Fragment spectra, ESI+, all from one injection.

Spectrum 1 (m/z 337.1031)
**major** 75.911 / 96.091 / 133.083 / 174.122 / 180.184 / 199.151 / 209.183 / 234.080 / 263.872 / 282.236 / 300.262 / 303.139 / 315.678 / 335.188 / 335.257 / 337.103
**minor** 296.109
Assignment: Best ion formula, uncertain: C18H18NaO5+. This ion alone may not settle the call. Much of the strong signal is not assigned to this ion. RT = 340 s

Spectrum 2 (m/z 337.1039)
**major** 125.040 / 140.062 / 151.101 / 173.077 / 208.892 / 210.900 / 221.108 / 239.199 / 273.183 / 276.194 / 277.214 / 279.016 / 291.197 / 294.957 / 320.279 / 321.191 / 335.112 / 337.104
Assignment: Best ion formula, uncertain: C18H18NaO5+. This ion alone may not settle the call. Much of the strong signal is not assigned to this ion. RT = 341 s

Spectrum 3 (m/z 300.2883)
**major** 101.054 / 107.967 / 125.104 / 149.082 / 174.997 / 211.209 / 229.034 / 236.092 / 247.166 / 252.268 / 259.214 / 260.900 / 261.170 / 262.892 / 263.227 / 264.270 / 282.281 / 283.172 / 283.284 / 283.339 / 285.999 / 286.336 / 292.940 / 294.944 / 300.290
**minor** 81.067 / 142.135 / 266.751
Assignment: Best ion formula, uncertain: C18H38NO2+. Much of the strong signal is not assigned to this ion. RT = 342 s

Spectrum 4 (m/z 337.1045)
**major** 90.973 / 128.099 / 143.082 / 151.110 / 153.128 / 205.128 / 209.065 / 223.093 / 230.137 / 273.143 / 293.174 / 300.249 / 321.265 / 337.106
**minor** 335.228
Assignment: Best ion formula, uncertain: C18H18NaO5+. This ion alone may not settle the call. RT = 342 s

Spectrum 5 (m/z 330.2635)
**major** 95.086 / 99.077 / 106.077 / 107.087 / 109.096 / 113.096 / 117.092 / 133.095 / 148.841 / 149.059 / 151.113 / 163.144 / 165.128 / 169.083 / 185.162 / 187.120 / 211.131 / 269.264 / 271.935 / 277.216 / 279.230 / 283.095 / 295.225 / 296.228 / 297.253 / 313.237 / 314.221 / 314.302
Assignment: Best ion formula, uncertain: C18H36NO4+. Much of the strong signal is not assigned to this ion. RT = 345 s

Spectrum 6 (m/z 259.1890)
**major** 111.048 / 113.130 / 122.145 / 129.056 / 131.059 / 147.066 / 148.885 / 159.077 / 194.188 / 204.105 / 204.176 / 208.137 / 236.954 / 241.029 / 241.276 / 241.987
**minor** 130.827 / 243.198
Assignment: Ion formula C14H27O4+; adduct and structure open. This scan alone may not settle the call. Much of the strong signal is not assigned to this ion. RT = 348 s

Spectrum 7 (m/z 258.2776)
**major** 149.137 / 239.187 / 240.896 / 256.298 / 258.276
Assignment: Best ion formula, uncertain: C16H36NO+. This scan alone may not settle the call. RT = 353 s

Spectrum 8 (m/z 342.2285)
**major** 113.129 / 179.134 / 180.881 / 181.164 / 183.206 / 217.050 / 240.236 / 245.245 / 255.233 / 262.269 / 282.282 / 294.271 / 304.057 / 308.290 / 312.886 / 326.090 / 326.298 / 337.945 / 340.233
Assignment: Best ion formula, uncertain: C18H32NO5+. The call may need more than this one scan. Much of the strong signal is not assigned to this ion. RT = 353 s

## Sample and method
Sample origin: Homo sapiens
Mass spectrometer: maXis
Clinical group: healthy
Treatment: personal products before study
Material: skin swab, Foot
Method: C18 positive ESI, maXis Q-TOF
Time: week 0.5
Project: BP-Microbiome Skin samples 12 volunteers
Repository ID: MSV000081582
